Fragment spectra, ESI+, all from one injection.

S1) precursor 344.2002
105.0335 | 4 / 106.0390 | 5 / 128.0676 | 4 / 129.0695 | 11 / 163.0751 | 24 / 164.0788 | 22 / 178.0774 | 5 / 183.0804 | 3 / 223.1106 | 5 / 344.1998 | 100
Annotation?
Best ion formula, uncertain: C24H26NO+. Retention time: 62 s.

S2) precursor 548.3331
86.0990 | 1 / 124.9985 | 2 / 184.0731 | 57 [C5H15NO4P+] / 365.2676 | 1 / 407.2567 | 1 / 425.2603 | 1 / 487.2226 | 2 / 502.3324 | 1 / 505.2317 | 8 / 548.3322 | 100 [precursor]
Which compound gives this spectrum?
Ion C27H51NO8P+, likely [M+H]+ of C27H50NO8P; structure open. Retention time: 86 s.

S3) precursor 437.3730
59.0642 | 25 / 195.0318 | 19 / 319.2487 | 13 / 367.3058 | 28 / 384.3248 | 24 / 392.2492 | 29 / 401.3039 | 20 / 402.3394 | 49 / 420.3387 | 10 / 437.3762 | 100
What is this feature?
Best ion formula, uncertain: C26H49N2O3+. A better scan would help confirm this. Retention time: 61 s.

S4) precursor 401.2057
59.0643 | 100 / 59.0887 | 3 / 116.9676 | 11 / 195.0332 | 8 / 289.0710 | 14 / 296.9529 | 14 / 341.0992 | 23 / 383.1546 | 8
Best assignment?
Best ion formula, uncertain: C22H29N2O5+. This ion alone may not settle the call. Retention time: 60 s.

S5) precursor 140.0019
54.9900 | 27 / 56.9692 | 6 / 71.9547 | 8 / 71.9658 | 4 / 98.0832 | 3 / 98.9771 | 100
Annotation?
Reads as inorganic or metal-containing ion. Retention time: 64 s.

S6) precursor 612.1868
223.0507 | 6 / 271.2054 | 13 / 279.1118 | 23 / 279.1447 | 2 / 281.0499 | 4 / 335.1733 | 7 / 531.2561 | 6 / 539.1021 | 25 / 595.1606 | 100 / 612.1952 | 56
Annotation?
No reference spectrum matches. Ranked ion formulas (unconfirmed): C22H34N3O17+ (87% of fragment height). Assuming C22H34N3O17+: fragment formulas: 595.1606 C22H31N2O17+, 539.1021 C18H23N2O17+, 281.0499 C9H13O10+, 279.1118 C17H15N2O2+, 271.2054 C19H27O+, 223.0507 C13H7N2O2+. Losses from the precursor: NH3 to 595.1606. Retention time: 76 s.

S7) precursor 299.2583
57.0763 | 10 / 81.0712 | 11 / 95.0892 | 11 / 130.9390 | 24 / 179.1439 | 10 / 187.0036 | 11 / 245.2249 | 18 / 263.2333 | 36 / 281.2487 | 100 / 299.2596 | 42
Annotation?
Best ion formula, uncertain: C18H35O3+. A better scan would help confirm this. Retention time: 65 s.

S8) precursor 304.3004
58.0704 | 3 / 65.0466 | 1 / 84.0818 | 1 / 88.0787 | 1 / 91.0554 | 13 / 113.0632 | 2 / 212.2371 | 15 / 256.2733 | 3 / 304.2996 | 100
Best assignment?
Ion formula C21H38N+; adduct and structure open. A better scan would help confirm this. Retention time: 62 s.

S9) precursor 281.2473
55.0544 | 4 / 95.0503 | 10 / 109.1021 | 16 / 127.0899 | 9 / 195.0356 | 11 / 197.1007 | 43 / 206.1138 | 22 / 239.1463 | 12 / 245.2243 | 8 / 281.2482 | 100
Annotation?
Best ion formula, uncertain: C18H33O2+. Retention time: 64 s.

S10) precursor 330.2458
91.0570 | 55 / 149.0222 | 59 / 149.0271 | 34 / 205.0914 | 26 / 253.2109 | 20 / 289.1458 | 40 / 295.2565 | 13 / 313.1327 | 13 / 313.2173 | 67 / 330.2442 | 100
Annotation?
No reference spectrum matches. No formula scored well. Retention time: 70 s.

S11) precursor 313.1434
91.0558 | 88 / 118.0866 | 5 / 119.0855 | 2 / 119.0944 | 3 / 127.0882 | 3 / 133.1048 | 4 / 149.0228 | 100 [C8H5O3+] / 159.1174 | 6 [C12H15+] / 205.0861 | 38 [C12H13O3+] / 239.0689 | 4
What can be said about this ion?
Tentatively Benzyl butyl phthalate, CCCCOC(=O)c1ccccc1C(=O)OCc1ccccc1 or a related isomer (C19H20O4, [M+H]+). Class: Benzene and substituted derivatives. Retention time: 67 s.
Possible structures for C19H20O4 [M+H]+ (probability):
56% Benzyl butyl phthalate, CCCCOC(=O)c1ccccc1C(=O)OCc1ccccc1
44% other

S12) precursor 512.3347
104.1073 | 7 [C5H14NO+] / 184.0726 | 28 [C5H15NO4P+] / 184.0964 | 2 [C9H14NO3+] / 195.0354 | 5 / 409.1566 | 2 / 468.3778 | 7 / 471.2488 | 2 / 494.3267 | 22 [C24H49NO7P+ (H2O lost)] / 512.3320 | 100 [precursor]
Annotation?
Tentatively the lipid LPC 16:0;O (C24H50NO8P, [M+H]+). Retention time: 75 s.

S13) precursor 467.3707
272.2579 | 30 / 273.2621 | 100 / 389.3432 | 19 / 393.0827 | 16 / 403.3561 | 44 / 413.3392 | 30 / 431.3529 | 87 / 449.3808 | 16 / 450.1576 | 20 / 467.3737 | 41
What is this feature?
Best ion formula, uncertain: C28H51O5+. A better scan would help confirm this. Retention time: 63 s.

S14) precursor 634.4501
89.0610 | 2 / 133.0860 | 3 [C6H13O3+] / 177.1130 | 2 [C8H17O4+] / 247.2077 | 3 / 291.2328 | 5 [C19H31O2+] / 335.2567 | 2 [C21H35O3+] / 491.2838 | 2 [C24H43O10+] / 593.3380 | 4 / 617.4269 | 17 [C33H61O10+ (NH3 lost)] / 634.4518 | 100 [precursor]
What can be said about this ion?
[M+NH4]+ of C33H60O10, probably Nonoxynol-9, CCCCCCCCCc1ccc(OCCOCCOCCOCCOCCOCCOCCOCCOCCO)cc1. Retention time: 89 s.
Possible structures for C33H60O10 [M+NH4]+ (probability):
76% Nonoxynol-9, CCCCCCCCCc1ccc(OCCOCCOCCOCCOCCOCCOCCOCCOCCO)cc1
24% other

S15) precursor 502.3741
133.0867 | 14 / 232.9828 | 18 / 291.2336 | 15 / 313.2749 | 26 [C19H37O3+] / 359.2072 | 37 [C18H31O7+] / 361.2742 | 30 / 443.2712 | 32 / 461.1917 | 53 / 484.2814 | 12 / 485.3460 | 100 [C27H49O7+ (NH3 lost)]
Best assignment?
[M+NH4]+ of C27H48O7; best candidate, uncertain: CCCCCCCCCc1ccc(OCCOCCOCCOCCOCCOCCO)cc1. Retention time: 92 s.
Possible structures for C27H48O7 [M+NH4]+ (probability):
56% CCCCCCCCCc1ccc(OCCOCCOCCOCCOCCOCCO)cc1
5% CCCCCCCCCc1ccccc1OCCOCCOCCOCCOCCOCCO
39% other

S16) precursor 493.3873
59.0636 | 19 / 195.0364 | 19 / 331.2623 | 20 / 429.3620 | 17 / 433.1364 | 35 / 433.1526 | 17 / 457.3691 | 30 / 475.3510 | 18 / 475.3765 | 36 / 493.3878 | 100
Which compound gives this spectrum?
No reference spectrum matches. No formula scored well. Losses from the precursor: H2O to 475.3765, 2 H2O to 457.3691. Retention time: 75 s.

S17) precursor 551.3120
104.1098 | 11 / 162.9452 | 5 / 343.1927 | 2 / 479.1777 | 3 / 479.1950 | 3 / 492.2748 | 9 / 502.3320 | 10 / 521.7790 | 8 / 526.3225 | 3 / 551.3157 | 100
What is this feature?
Best ion formula, uncertain: C30H48O7P+. This ion alone may not settle the call. Retention time: 82 s.

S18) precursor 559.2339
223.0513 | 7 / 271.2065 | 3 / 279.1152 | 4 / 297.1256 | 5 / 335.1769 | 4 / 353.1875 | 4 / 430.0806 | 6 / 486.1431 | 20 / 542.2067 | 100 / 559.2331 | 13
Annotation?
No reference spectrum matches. Ranked ion formulas (unconfirmed): C34H31N4O4+ (92% of fragment height). Losses from the precursor: NH3 to 542.2067. Retention time: 90 s.

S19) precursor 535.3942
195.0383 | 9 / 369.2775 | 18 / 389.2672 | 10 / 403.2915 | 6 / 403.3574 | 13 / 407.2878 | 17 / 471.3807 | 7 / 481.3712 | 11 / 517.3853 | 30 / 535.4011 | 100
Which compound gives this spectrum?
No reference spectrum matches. No formula scored well. Losses from the precursor: H2O to 517.3853, CH2O2 + H2O to 471.3807. Retention time: 63 s.

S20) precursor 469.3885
149.1299 | 10 / 291.2324 | 15 / 367.3566 | 17 [C24H47O2+] / 387.3700 | 11 / 391.3578 | 17 [C26H47O2+ (C2H6O3 lost)] / 405.3727 | 16 [C27H49O2+ (CH2O2 + H2O lost)] / 415.3587 | 90 [C28H47O2+ (3 H2O lost)] / 433.3688 | 66 [C28H49O3+ (2 H2O lost)] / 451.3742 | 18 / 469.3883 | 100 [precursor]
Identity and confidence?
Ion C28H53O5+, likely [M+H]+ of C28H52O5; structure open. Retention time: 97 s.

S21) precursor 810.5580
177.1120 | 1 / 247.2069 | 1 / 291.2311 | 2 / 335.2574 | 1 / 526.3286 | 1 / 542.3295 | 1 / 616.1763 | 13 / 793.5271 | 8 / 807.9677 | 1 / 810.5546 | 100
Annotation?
Ion C41H80NO14+, likely [M+NH4]+ of C41H76O14; structure open. Retention time: 81 s.

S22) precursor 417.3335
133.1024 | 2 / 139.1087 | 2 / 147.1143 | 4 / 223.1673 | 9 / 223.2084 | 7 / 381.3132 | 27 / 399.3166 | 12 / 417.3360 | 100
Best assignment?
Best ion formula, uncertain: C27H45O3+. A better scan would help confirm this. Retention time: 80 s.

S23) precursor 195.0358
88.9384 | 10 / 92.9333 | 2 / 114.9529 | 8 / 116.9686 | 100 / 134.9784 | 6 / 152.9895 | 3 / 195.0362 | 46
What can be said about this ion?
Reads as inorganic or metal-containing ion. Retention time: 59 s.

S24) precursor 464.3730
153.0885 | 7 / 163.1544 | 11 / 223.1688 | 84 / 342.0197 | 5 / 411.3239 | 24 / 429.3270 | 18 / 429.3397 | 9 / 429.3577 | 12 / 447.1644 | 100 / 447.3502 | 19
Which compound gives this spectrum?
Ion formula C28H50NO4+; adduct and structure open. A better scan would help confirm this. Retention time: 97 s.

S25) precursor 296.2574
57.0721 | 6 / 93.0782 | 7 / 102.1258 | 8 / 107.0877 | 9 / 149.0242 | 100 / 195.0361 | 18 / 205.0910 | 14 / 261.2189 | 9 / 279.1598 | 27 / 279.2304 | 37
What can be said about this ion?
Best ion formula, uncertain: C18H34NO2+. Much of the strong signal is not assigned to this ion. Retention time: 70 s.

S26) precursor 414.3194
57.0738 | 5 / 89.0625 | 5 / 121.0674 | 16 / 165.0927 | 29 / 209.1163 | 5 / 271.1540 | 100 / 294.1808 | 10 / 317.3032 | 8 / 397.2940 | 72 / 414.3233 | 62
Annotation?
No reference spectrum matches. Ranked ion formulas (unconfirmed): C23H44NO5+ (46% of fragment height). Top candidate: [M+NH4]+ of C23H40O5. Assuming C23H44NO5+: peaks explained: 397.2940 C23H41O5+, 271.1540 C14H23O5+, 209.1163 C12H17O3+. Losses from the precursor: NH3 to 397.2940. Retention time: 99 s.

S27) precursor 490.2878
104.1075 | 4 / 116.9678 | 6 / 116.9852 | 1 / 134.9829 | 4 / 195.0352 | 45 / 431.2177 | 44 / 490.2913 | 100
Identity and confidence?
Ion formula C22H46NNaO7P+; adduct and structure open. A better scan would help confirm this. Retention time: 67 s.

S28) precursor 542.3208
104.1084 | 6 / 146.9821 | 3 [C2H5NaO4P+] / 223.0525 | 2 / 297.1246 | 1 / 337.2743 | 2 [C21H37O3+] / 430.0826 | 1 / 483.2483 | 55 [C23H41NaO7P+ (C3H9N lost)] / 486.1441 | 4 / 540.6121 | 1 / 542.3218 | 100 [precursor]
Annotation?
Ion C26H50NNaO7P+, likely [M+Na]+ of C26H50NO7P; structure open. Class: Glycerophospholipids. Retention time: 88 s.

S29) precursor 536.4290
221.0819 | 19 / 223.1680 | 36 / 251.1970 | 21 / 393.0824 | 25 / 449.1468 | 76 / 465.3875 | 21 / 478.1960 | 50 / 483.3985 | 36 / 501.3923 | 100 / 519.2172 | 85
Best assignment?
Best ion formula, uncertain: C32H58NO5+. A better scan would help confirm this. Retention time: 71 s.

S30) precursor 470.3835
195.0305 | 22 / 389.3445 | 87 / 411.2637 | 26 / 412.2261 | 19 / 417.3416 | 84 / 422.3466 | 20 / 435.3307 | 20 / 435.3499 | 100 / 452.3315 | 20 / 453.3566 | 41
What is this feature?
Best ion formula, uncertain: C27H52NO5+. A better scan would help confirm this. Retention time: 75 s.

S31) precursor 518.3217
86.0984 | 1 / 146.9819 | 11 [C2H5NaO4P+] / 239.2335 | 1 / 257.2492 | 1 / 313.2736 | 15 [C19H37O3+] / 335.2541 | 1 / 457.8073 | 1 / 459.2477 | 39 [C21H41NaO7P+ (C3H9N lost)] / 516.6915 | 1 / 518.3226 | 100 [precursor]
Which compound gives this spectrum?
Tentatively the lipid LPC 16:0 (C24H50NO7P, [M+Na]+). Retention time: 93 s.

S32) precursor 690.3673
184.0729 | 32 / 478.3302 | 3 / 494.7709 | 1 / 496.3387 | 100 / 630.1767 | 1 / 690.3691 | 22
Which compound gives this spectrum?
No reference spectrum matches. Ranked ion formulas (unconfirmed): C33H56NO14+ (90% of fragment height). Retention time: 94 s.

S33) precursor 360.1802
77.0411 | 1 / 105.0342 | 23 [C7H5O+] / 163.0753 | 100 [C10H11O2+] / 343.1532 | 14 [C20H23O5+ (NH3 lost)] / 360.1787 | 4 [precursor]
Annotation?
Tentatively Di(propylene glycol) dibenzoate, CC(COCC(C)OC(=O)c1ccccc1)OC(=O)c1ccccc1 or a related isomer (C20H22O5, [M+NH4]+). Retention time: 60 s.
Possible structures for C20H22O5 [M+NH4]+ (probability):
40% Di(propylene glycol) dibenzoate, CC(COCC(C)OC(=O)c1ccccc1)OC(=O)c1ccccc1
8% 3-(3-benzoyloxypropoxy)propyl benzoate, O=C(OCCCOCCCOC(=O)c1ccccc1)c1ccccc1
4% 2-(2-benzoyloxypropoxy)propyl benzoate, CC(COC(=O)c1ccccc1)OCC(C)OC(=O)c1ccccc1
3% 2-(1-benzoyloxypropan-2-yloxy)propyl benzoate, CC(COC(=O)c1ccccc1)OC(C)COC(=O)c1ccccc1
45% other

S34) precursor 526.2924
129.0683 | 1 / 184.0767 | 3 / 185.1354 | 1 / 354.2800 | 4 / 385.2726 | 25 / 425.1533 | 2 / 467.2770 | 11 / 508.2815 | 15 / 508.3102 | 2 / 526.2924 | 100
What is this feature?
Ion formula C27H45NO7P+; adduct and structure open. Retention time: 88 s.

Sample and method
Organism: Homo sapiens
Study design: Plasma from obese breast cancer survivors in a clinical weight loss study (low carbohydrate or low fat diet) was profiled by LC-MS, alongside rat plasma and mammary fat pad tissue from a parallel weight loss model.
Method: QTOF positive mode
Material: plasma
Study: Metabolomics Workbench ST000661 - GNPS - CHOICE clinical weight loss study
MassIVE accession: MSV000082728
